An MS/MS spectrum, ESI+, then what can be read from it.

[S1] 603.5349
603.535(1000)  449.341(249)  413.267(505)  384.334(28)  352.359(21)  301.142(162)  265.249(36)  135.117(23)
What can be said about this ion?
Tentative composition C39H71O4+. Retention 576 s.

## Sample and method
Species: Mus musculus
This injection: genotype: Abca1/Abcg1 double knockout, cone specific; time: 1 year old; material: retinal tissue
Project: Metabolomics Workbench ST000682 - GNPS - Retinal tissue knockout to study efflux of cholesterol (AGCA1/G1 double KO - TY and LysM cre) - part II
